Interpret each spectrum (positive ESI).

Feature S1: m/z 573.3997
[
{57.071, 289} "C4H9+"
{71.086, 395} "C5H11+"
{74.097, 278}
{75.100, 73}
{81.070, 66} "C6H9+"
{85.102, 286} "C6H13+"
{87.044, 87} "C4H7O2+"
{89.060, 999}
{93.070, 79} "C7H9+"
{105.071, 54} "C8H9+"
{107.070, 42} "C4H11O3+"
{109.102, 69} "C8H13+"
{119.086, 83} "C9H11+"
{121.065, 338} "C8H9O+"
{123.081, 40} "C8H11O+"
{133.086, 338}
{135.080, 85} "C9H11O+"
{147.080, 146} "C10H11O+"
{149.096, 106} "C10H13O+"
{161.096, 42} "C11H13O+"
{163.112, 91} "C11H15O+"
{165.091, 130} "C10H13O2+"
{177.112, 65}
{216.821, 294}
{247.206, 130} "C17H27O+"
{291.231, 133}
{303.331, 87}
{419.470, 42}
]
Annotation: [M+H]+ of C31H56O9; a weak lead is CCCCCCCCCc1ccc(OCCOCCOCCOCCOCCOCCOCCOCCO)cc1 or something close to it. Likely class: Phenol ethers. (p = 0.52). RT = 10.3 min.
Candidates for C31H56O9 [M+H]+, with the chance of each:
- CCCCCCCCCc1ccc(OCCOCCOCCOCCOCCOCCOCCOCCO)cc1, p=0.36
- CCCCCCC(C)(C)c1ccc(OCCOCCOCCOCCOCCOCCOCCOCCO)cc1, p=0.04
- CCCCC(CCCC)c1ccc(OCCOCCOCCOCCOCCOCCOCCOCCO)cc1, p=0.03
- something else, p=0.57

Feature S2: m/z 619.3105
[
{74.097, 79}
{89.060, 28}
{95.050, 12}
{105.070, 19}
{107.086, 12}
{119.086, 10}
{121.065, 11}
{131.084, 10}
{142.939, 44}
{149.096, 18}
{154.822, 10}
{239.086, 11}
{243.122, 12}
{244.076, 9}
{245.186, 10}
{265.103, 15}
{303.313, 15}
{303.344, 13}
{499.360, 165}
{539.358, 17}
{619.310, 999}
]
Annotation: Low-mass fragments fit 121.065 C8H9O+, 119.086 C9H11+, 107.086 C8H11+, 105.070 C8H9+, 89.060 C4H9O2+, 74.097 C4H12N+. Possible markers: 89.060 (polyethylene glycol unit). No formula scored well. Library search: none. RT = 10.3 min

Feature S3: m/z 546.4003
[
{57.071, 218} "C4H9+"
{71.086, 467} "C5H11+"
{74.097, 170}
{85.102, 252} "C6H13+"
{87.045, 92} "C4H7O2+"
{89.060, 999}
{91.055, 29}
{93.070, 43} "C7H9+"
{119.049, 22}
{121.065, 335} "C8H9O+"
{130.087, 22}
{133.086, 498}
{135.081, 51} "C9H11O+"
{147.081, 102} "C10H11O+"
{149.096, 69} "C10H13O+"
{163.112, 45} "C11H15O+"
{165.091, 188} "C10H13O2+"
{177.112, 97}
{209.117, 72} "C12H17O3+"
{216.867, 28}
{247.206, 223} "C17H27O+"
{291.232, 217} "C19H31O2+"
{335.259, 23}
{403.233, 30}
]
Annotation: [M+NH4]+ of C29H52O8; best candidate, uncertain: CCCCCCCCCc1ccc(OCCOCCOCCOCCOCCOCCOCCO)cc1. Likely class: Phenol ethers. (p = 0.54). RT = 10.3 min.
Candidates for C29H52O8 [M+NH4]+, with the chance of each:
- CCCCCCCCCc1ccc(OCCOCCOCCOCCOCCOCCOCCO)cc1, p=0.54
- CCCCCCC(C)(C)c1ccc(OCCOCCOCCOCCOCCOCCOCCO)cc1, p=0.09
- CCC(C)CCC(CC)c1ccc(OCCOCCOCCOCCOCCOCCOCCO)cc1, p=0.04
- something else, p=0.33

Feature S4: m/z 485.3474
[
{57.071, 327} "C4H9+"
{69.071, 57} "C5H9+"
{71.086, 542} "C5H11+"
{74.097, 200}
{81.070, 70} "C6H9+"
{85.102, 300} "C6H13+"
{87.045, 112} "C4H7O2+"
{89.060, 999}
{93.070, 122} "C7H9+"
{95.086, 66} "C7H11+"
{105.070, 75} "C8H9+"
{107.086, 70} "C8H11+"
{109.101, 63} "C8H13+"
{119.086, 65} "C9H11+"
{121.065, 597} "C8H9O+"
{121.102, 79} "C9H13+"
{133.086, 383}
{133.102, 56} "C10H13+"
{135.080, 68}
{145.102, 73} "C11H13+"
{147.080, 123} "C10H11O+"
{147.117, 55} "C11H15+"
{149.096, 84} "C10H13O+"
{163.112, 61} "C11H15O+"
{165.091, 272} "C10H13O2+"
{209.117, 59} "C12H17O3+"
{247.205, 191}
{291.233, 114} "C19H31O2+ (loss of C8H18O5)"
]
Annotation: [M+H]+ of C27H48O7; a weak lead is CCCCCCCCCc1ccc(OCCOCCOCCOCCOCCOCCO)cc1 or something close to it. Likely class: Phenol ethers. (p = 0.52). RT = 10.3 min.
Candidates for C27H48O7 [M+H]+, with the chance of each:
- CCCCCCCCCc1ccc(OCCOCCOCCOCCOCCOCCO)cc1, p=0.32
- CCCCCCC(C)(C)c1ccc(OCCOCCOCCOCCOCCOCCO)cc1, p=0.12
- CCC(C)CCC(CC)c1ccc(OCCOCCOCCOCCOCCOCCO)cc1, p=0.04
- something else, p=0.52

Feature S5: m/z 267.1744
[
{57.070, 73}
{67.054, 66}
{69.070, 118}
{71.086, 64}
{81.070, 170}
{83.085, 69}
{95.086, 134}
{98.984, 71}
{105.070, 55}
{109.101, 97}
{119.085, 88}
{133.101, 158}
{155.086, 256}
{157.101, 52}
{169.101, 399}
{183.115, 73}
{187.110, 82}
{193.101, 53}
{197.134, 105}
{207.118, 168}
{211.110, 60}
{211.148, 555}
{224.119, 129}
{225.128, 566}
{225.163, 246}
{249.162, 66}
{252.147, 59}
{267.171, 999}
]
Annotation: Neutral losses: C2H2O to 225.163, C3H6 to 225.128. Low-mass fragments fit 169.101 C13H13+, 155.086 C12H11+, 133.101 C10H13+, 105.070 C8H9+, 95.086 C7H11+, 81.070 C6H9+, 71.086 C5H11+, 69.070 C5H9+, 67.054 C5H7+, 57.070 C4H9+. No formula scored well. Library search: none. RT = 10.3 min

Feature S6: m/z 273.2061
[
{55.055, 267} "C4H7+"
{69.071, 291} "C5H9+"
{81.071, 337} "C6H9+ (loss of C9H20O4)"
{91.055, 273} "C7H7+ (loss of C8H22O4)"
{93.071, 280} "C7H9+ (loss of C8H20O4)"
{95.086, 487} "C7H11+ (loss of C8H18O4)"
{105.070, 341} "C8H9+ (loss of C7H20O4)"
{107.086, 463} "C8H11+ (loss of C7H18O4)"
{109.101, 282} "C8H13+ (loss of C7H16O4)"
{111.044, 868} "C6H7O2+ (loss of C9H22O2)"
{115.076, 650} "C6H11O2+ (loss of C9H18O2)"
{119.086, 340} "C9H11+ (loss of C6H18O4)"
{121.102, 282} "C9H13+ (loss of C6H16O4)"
{143.071, 710} "C7H11O3+ (loss of C8H18O)"
{145.102, 271} "C11H13+ (loss of C4H16O4)"
{157.101, 509} "C12H13+ (loss of C3H16O4)"
{159.117, 373} "C12H15+ (loss of C3H14O4)"
{161.081, 307} "C7H13O4+ (loss of C8H16)"
{171.081, 264}
{171.117, 620} "C13H15+ (loss of C2H14O4)"
{173.133, 327} "C13H17+ (loss of C2H12O4)"
{185.133, 289} "C14H17+ (loss of CH12O4)"
{199.112, 300}
{199.148, 442}
{213.129, 510}
{213.164, 377}
{227.179, 348}
{255.174, 999}
]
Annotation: C15H29O4+; most likely C15H28O4 as [M+H]+. No structure assigned. (p = 0.78). RT = 10.4 min

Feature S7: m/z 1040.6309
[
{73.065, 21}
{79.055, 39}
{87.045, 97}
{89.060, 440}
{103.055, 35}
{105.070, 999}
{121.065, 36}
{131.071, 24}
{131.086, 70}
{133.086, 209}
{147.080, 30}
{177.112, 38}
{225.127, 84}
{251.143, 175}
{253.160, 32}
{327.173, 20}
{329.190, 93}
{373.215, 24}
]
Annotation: Low-mass fragments fit 133.086 C6H13O3+, 131.086 C10H11+, 105.070 C8H9+, 89.060 C4H9O2+, 87.045 C4H7O2+. Possible markers: 133.086 (polyethylene glycol unit), 89.060 (polyethylene glycol unit). No formula scored well. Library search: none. RT = 10.4 min

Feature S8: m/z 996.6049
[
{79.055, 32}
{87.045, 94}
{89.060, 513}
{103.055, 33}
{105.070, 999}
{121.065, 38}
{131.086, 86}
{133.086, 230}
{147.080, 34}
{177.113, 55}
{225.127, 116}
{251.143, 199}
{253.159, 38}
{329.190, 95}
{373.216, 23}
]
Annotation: Low-mass fragments fit 133.086 C6H13O3+, 131.086 C10H11+, 105.070 C8H9+, 89.060 C4H9O2+, 87.045 C4H7O2+. Possible markers: 133.086 (polyethylene glycol unit), 89.060 (polyethylene glycol unit). No formula scored well. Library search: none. RT = 10.4 min

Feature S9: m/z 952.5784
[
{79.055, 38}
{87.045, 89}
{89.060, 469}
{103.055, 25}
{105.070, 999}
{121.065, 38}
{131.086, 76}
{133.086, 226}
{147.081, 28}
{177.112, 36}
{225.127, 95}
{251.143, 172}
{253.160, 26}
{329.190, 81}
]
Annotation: Low-mass fragments fit 133.086 C6H13O3+, 131.086 C10H11+, 105.070 C8H9+, 89.060 C4H9O2+, 87.045 C4H7O2+. Possible markers: 133.086 (polyethylene glycol unit), 89.060 (polyethylene glycol unit). No formula scored well. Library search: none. RT = 10.4 min

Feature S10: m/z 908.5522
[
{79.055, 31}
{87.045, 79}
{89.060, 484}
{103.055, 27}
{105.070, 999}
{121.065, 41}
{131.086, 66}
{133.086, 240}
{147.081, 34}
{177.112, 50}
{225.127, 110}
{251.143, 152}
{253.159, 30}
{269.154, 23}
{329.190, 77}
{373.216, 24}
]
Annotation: Low-mass fragments fit 133.086 C6H13O3+, 131.086 C10H11+, 105.070 C8H9+, 89.060 C4H9O2+, 87.045 C4H7O2+. Possible markers: 133.086 (polyethylene glycol unit), 89.060 (polyethylene glycol unit). No formula scored well. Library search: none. RT = 10.4 min

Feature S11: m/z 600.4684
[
{57.071, 231} "C4H9+"
{59.050, 40} "C3H7O+"
{63.893, 40}
{71.086, 143} "C5H11+"
{72.963, 36}
{73.066, 59} "C4H9O+"
{74.097, 999}
{85.102, 82} "C6H13+"
{89.060, 683} "C4H9O2+"
{133.086, 301} "C6H13O3+"
{133.097, 45}
{144.086, 38}
{146.018, 45}
{177.113, 56} "C8H17O4+"
{217.082, 281}
{284.932, 40}
{303.319, 51}
]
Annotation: Ion formula C30H66NO10+; adduct and structure open. Likely class: Organooxygen compounds. A better scan would help confirm this. (p = 0.97). RT = 10.5 min

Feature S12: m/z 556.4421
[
{57.071, 274} "C4H9+"
{69.070, 28}
{71.086, 257} "C5H11+"
{73.065, 85} "C4H9O+"
{74.097, 141}
{83.086, 21}
{85.102, 173} "C6H13+"
{87.045, 39}
{89.060, 999} "C4H9O2+"
{97.101, 28}
{99.117, 31}
{113.133, 20}
{117.091, 38}
{130.086, 23}
{133.086, 371} "C6H13O3+"
{177.112, 85} "C8H17O4+"
{217.068, 31}
]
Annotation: [M+NH4]+ of C28H58O9; probably Octaethylene glycol monododecyl ether, CCCCCCCCCCCCOCCOCCOCCOCCOCCOCCOCCOCCO or a near isomer. Likely class: Organooxygen compounds. (p = 0.74). RT = 10.5 min.
Candidates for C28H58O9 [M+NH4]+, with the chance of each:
- Octaethylene glycol monododecyl ether, CCCCCCCCCCCCOCCOCCOCCOCCOCCOCCOCCOCCO, p=0.74
- something else, p=0.26

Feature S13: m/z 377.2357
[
{55.019, 78} "C3H3O+"
{57.071, 411} "C4H9+"
{58.996, 21}
{69.071, 25}
{71.086, 376} "C5H11+"
{73.029, 439} "C3H5O2+"
{77.006, 93} "C2H5OS+"
{85.102, 212} "C6H13+"
{86.990, 24}
{87.045, 198} "C4H7O2+"
{89.060, 61}
{99.117, 26}
{105.001, 641} "C3H5O2S+"
{119.016, 999} "C4H7O2S+"
{123.011, 33}
{137.027, 39}
{191.037, 55} "C7H11O4S+ (loss of C12H26O)"
]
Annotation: C19H37O5S+; most likely C19H36O5S as [M+H]+. No structure assigned. Likely class: Carboxylic acids and derivatives. (p = 0.89). RT = 10.5 min

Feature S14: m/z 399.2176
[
{55.055, 45} "C4H7+"
{67.055, 39}
{69.070, 50} "C5H9+"
{74.097, 87}
{81.070, 101} "C6H9+"
{91.055, 37}
{93.070, 71} "C7H9+"
{95.086, 107} "C7H11+"
{99.081, 37}
{105.071, 34}
{107.086, 41} "C8H11+"
{109.026, 82} "C4H6NaO2+"
{109.065, 35}
{109.101, 58} "C8H13+"
{115.076, 36}
{119.086, 62} "C9H11+"
{121.102, 63} "C9H13+"
{131.087, 50} "C10H11+"
{133.102, 64} "C10H13+"
{147.118, 53} "C11H15+"
{159.009, 999}
{159.117, 64} "C12H15+"
{173.133, 43} "C13H17+"
{183.117, 36}
{223.150, 49} "C12H24NaS+ (loss of C7H12O5)"
{313.180, 531}
{367.186, 38}
{399.213, 262}
]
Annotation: C19H36NaO5S+; most likely C19H36O5S as [M+Na]+. No structure assigned. Likely class: Carboxylic acids and derivatives. This ion alone may not settle the call. (p = 0.85). RT = 10.5 min

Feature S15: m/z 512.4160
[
{57.071, 305} "C4H9+"
{69.070, 25}
{71.086, 278} "C5H11+"
{73.065, 70} "C4H9O+"
{74.097, 75}
{85.102, 186} "C6H13+"
{87.045, 37}
{89.060, 999} "C4H9O2+"
{97.102, 23}
{99.117, 32}
{117.091, 34}
{130.087, 20}
{133.086, 341} "C6H13O3+"
{177.112, 83} "C8H17O4+"
]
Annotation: [M+NH4]+ of C26H54O8; a weak lead is Dodecylheptaglycol, CCCCCCCCCCCCOCCOCCOCCOCCOCCOCCOCCO or something close to it. Likely class: Organooxygen compounds. (p = 0.53). RT = 10.5 min.
Candidates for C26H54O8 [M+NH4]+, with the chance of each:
- Dodecylheptaglycol, CCCCCCCCCCCCOCCOCCOCCOCCOCCOCCOCCO, p=0.53
- something else, p=0.47

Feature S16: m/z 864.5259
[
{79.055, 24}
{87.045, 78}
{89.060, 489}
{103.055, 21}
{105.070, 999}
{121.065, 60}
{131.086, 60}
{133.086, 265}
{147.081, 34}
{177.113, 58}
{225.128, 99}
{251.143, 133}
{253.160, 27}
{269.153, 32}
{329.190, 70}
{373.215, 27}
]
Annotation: Low-mass fragments fit 133.086 C6H13O3+, 131.086 C10H11+, 121.065 C8H9O+, 105.070 C8H9+, 89.060 C4H9O2+, 87.045 C4H7O2+. Possible markers: 133.086 (polyethylene glycol unit), 89.060 (polyethylene glycol unit). No formula scored well. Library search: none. RT = 10.5 min

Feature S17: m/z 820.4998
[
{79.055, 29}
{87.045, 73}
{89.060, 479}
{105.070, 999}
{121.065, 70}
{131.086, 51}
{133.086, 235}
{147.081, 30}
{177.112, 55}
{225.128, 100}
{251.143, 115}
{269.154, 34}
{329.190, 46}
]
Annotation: Low-mass fragments fit 133.086 C6H13O3+, 131.086 C10H11+, 121.065 C8H9O+, 105.070 C8H9+, 89.060 C4H9O2+, 87.045 C4H7O2+. Possible markers: 133.086 (polyethylene glycol unit), 89.060 (polyethylene glycol unit). No formula scored well. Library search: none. RT = 10.5 min

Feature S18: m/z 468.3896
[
{57.071, 290} "C4H9+"
{69.071, 20}
{71.086, 269} "C5H11+"
{73.065, 59} "C4H9O+"
{74.097, 38}
{85.102, 179} "C6H13+"
{87.044, 24}
{89.060, 999}
{97.101, 24}
{99.117, 36}
{113.133, 21}
{117.091, 22}
{133.086, 363}
{177.112, 84}
{283.175, 37}
]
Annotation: [M+NH4]+ of C24H50O7; a weak lead is Hexaethylene glycol monododecyl ether, CCCCCCCCCCCCOCCOCCOCCOCCOCCOCCO or something close to it. Likely class: Organooxygen compounds. (p = 0.57). RT = 10.5 min.
Candidates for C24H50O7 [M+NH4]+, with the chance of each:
- Hexaethylene glycol monododecyl ether, CCCCCCCCCCCCOCCOCCOCCOCCOCCOCCO, p=0.57
- something else, p=0.43

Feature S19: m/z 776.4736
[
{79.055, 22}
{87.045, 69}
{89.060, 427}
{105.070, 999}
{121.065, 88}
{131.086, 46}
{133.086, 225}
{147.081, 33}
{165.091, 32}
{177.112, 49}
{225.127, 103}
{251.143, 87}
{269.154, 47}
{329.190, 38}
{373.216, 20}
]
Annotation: Low-mass fragments fit 133.086 C6H13O3+, 121.065 C8H9O+, 105.070 C8H9+, 89.060 C4H9O2+, 87.045 C4H7O2+. Possible markers: 133.086 (polyethylene glycol unit), 89.060 (polyethylene glycol unit). No formula scored well. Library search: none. RT = 10.5 min

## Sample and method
Source given for the study: environmental samples
Mass spectrometer: Q Exactive HF
Study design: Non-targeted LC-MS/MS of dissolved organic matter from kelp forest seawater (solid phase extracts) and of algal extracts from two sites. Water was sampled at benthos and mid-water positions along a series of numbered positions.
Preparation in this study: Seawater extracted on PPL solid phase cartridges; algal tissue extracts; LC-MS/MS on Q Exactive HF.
Run details: water position: Mid_water; extract: PPL solid phase extraction; material: seawater dissolved organic matter; setting: kelp forest site 2
Project: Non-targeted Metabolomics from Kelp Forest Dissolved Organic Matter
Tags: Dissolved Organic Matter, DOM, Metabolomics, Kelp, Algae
